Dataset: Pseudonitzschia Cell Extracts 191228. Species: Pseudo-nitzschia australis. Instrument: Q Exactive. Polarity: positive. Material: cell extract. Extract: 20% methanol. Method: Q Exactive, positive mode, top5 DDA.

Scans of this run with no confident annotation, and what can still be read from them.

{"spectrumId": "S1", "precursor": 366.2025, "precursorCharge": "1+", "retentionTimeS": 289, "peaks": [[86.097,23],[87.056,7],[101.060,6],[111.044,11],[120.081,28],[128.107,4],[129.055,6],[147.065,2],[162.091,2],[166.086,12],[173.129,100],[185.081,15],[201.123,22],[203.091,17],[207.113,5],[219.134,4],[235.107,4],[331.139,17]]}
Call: [M+H]+ of C18H27N3O5; a weak lead is Ser-Leu-Phe, CC(C)CC(NC(=O)C(N)CO)C(=O)NC(Cc1ccccc1)C(=O)O or something close to it.
Fragment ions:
- 235.107 C12H15N2O3+
- 207.113 C11H15N2O2+
- 203.091 C9H15O5+
- 201.123 C9H17N2O3+
- 185.081 C9H13O4+
- 173.129 C8H17N2O2+
- 166.086 C9H12NO2+
- 129.055 C6H9O3+
- 120.081 C8H10N+
- 111.044 C6H7O2+
- 101.060 C5H9O2+
- 87.056 C3H7N2O+
- 86.097 C5H12N+
Ranked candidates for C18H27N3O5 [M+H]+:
- Ser-Leu-Phe, CC(C)CC(NC(=O)C(N)CO)C(=O)NC(Cc1ccccc1)C(=O)O: 26%
- Ser-Ile-Phe, CCC(C)C(NC(=O)C(N)CO)C(=O)NC(Cc1ccccc1)C(=O)O: 7%
- something else: 67%

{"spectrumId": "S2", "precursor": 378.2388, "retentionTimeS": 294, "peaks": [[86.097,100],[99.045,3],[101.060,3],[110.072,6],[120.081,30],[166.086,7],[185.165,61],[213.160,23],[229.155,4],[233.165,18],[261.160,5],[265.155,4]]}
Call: [M+H]+ of C20H31N3O4; a weak lead is Ile-Val-Phe, CCC(C)C(N)C(=O)NC(C(=O)NC(Cc1ccccc1)C(=O)O)C(C)C or something close to it.
Fragment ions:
- 261.160 C15H21N2O2+
- 233.165 C14H21N2O+
- 229.155 C11H21N2O3+
- 213.160 C11H21N2O2+
- 185.165 C10H21N2O+
- 166.086 C9H12NO2+
- 120.081 C8H10N+
- 110.072 C5H8N3+
- 86.097 C5H12N+
Ranked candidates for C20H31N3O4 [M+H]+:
- Ile-Val-Phe, CCC(C)C(N)C(=O)NC(C(=O)NC(Cc1ccccc1)C(=O)O)C(C)C: 13%
- Leu-Val-Phe, CC(C)CC(N)C(=O)NC(C(=O)NC(Cc1ccccc1)C(=O)O)C(C)C: 10%
- Val-Leu-Phe, CC(C)CC(NC(=O)C(N)C(C)C)C(=O)NC(Cc1ccccc1)C(=O)O: 7%
- Val-Ile-Phe, CCC(C)C(NC(=O)C(N)C(C)C)C(=O)NC(Cc1ccccc1)C(=O)O: 6%
- something else: 64%

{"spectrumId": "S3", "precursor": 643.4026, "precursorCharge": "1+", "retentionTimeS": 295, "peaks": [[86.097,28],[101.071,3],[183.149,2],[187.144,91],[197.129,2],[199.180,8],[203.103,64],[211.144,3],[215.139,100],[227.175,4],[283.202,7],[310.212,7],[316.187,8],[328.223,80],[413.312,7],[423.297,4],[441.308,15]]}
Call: Ion C30H55N6O9+, likely [M+H]+ of C30H54N6O9; structure open.
Fragment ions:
- 328.223 C16H30N3O4+
- 316.187 C14H26N3O5+
- 283.202 C15H27N2O3+
- 215.139 C10H19N2O3+
- 203.103 C8H15N2O4+
- 199.180 C11H23N2O+
- 187.144 C9H19N2O2+
- 86.097 C5H12N+
Ranked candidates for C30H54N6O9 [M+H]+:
- CCC(C)C(NC(=O)C(NC(=O)C(N)C(C)O)C(C)O)C(=O)N1CCCC1C(=O)NC(C(=O)NC(CC(C)C)C(=O)O)C(C)C (in silico): 5%
- CC(C)CC(NC(=O)C(NC(=O)C(NC(=O)C(CC(C)C)NC(=O)C1CCCN1C(=O)C(N)C(C)O)C(C)C)C(C)O)C(=O)O: 4%
- O=C1CCCC(=O)N(O)CCCCCNC(=O)CCCC(=O)N(O)CCCCCNC(=O)CCCC(=O)N(O)CCCCCN1: 3%
- something else: 88%

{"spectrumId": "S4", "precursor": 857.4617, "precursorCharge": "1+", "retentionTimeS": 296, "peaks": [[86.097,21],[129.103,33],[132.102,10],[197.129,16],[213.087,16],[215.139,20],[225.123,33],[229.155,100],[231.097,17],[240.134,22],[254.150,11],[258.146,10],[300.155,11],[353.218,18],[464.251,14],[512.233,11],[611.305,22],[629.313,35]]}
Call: Ion formula probably C38H65N8O14+.
Fragment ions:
- 300.155 C13H22N3O5+
- 258.146 C11H20N3O4+
- 254.150 C12H20N3O3+
- 240.134 C11H18N3O3+
- 231.097 C9H15N2O5+
- 229.155 C11H21N2O3+
- 225.123 C11H17N2O3+
- 215.139 C10H19N2O3+
- 213.087 C9H13N2O4+
- 197.129 C10H17N2O2+
- 132.102 C6H14NO2+
- 129.103 C6H13N2O+
- 86.097 C5H12N+

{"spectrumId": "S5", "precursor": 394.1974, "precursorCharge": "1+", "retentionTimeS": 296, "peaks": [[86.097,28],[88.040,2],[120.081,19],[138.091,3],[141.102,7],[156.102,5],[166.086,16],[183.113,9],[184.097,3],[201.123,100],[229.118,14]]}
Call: [M+H]+ of C19H27N3O6; a weak lead is Asp-Ile-Phe, CCC(C)C(NC(=O)C(N)CC(=O)O)C(=O)NC(Cc1ccccc1)C(=O)O or something close to it.
Fragment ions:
- 229.118 C10H17N2O4+
- 201.123 C9H17N2O3+
- 183.113 C9H15N2O2+
- 166.086 C9H12NO2+
- 156.102 C8H14NO2+
- 141.102 C7H13N2O+
- 120.081 C8H10N+
- 86.097 C5H12N+
Ranked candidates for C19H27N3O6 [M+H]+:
- Asp-Ile-Phe, CCC(C)C(NC(=O)C(N)CC(=O)O)C(=O)NC(Cc1ccccc1)C(=O)O: 52%
- Asp-Leu-Phe, CC(C)CC(NC(=O)C(N)CC(=O)O)C(=O)NC(Cc1ccccc1)C(=O)O: 7%
- something else: 41%

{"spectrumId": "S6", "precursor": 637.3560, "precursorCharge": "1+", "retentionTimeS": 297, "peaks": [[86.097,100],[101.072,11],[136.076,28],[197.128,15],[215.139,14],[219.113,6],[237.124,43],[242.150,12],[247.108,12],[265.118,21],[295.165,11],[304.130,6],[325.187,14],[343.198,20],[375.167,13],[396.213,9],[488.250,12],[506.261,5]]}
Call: Ion C30H49N6O9+, likely [M+H]+ of C30H48N6O9; structure open.
Fragment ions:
- 506.261 C24H36N5O7+
- 488.250 C21H36N4O9+•
- 343.198 C15H27N4O5+
- 304.130 C15H18N3O4+
- 265.118 C13H17N2O4+
- 247.108 C13H15N2O3+
- 242.150 C11H20N3O3+
- 237.124 C12H17N2O3+
- 219.113 C12H15N2O2+
- 215.139 C10H19N2O3+
- 197.128 C10H17N2O2+
- 136.076 C8H10NO+
- 101.072 C4H9N2O+
- 86.097 C5H12N+

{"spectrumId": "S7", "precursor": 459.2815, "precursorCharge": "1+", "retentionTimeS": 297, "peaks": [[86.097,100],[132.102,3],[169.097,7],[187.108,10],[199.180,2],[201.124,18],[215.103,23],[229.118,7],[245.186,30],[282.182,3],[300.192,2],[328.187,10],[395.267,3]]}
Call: [M+H]+ of C21H38N4O7; a weak lead is CCC(C)C(N)C(=O)NC(CC(C)C)C(=O)NC(CC(=O)O)C(=O)NC(C(=O)O)C(C)C or something close to it.
Fragment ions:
- 328.187 C15H26N3O5+
- 245.186 C12H25N2O3+
- 229.118 C10H17N2O4+
- 215.103 C9H15N2O4+
- 201.124 C9H17N2O3+
- 187.108 C8H15N2O3+
- 169.097 C8H13N2O2+
- 86.097 C5H12N+

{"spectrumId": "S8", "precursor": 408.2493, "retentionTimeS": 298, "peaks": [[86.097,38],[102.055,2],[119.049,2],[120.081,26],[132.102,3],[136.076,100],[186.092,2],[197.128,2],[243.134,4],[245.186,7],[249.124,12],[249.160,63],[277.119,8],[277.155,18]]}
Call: [M+H]+ of C21H33N3O5; a weak lead is Neurotensin 11-13, CCC(C)C(NC(=O)C(N)Cc1ccc(O)cc1)C(=O)NC(CC(C)C)C(=O)O or something close to it.
Fragment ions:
- 277.155 C15H21N2O3+
- 277.119 C14H17N2O4+
- 249.160 C14H21N2O2+
- 249.124 C13H17N2O3+
- 245.186 C12H25N2O3+
- 136.076 C8H10NO+
- 120.081 C8H10N+
- 86.097 C5H12N+
Ranked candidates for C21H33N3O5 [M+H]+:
- Tyr-Leu-Leu, CC(C)CC(NC(=O)C(CC(C)C)NC(=O)C(N)Cc1ccc(O)cc1)C(=O)O: 7%
- Neurotensin 11-13, CCC(C)C(NC(=O)C(N)Cc1ccc(O)cc1)C(=O)NC(CC(C)C)C(=O)O: 4%
- something else: 89%
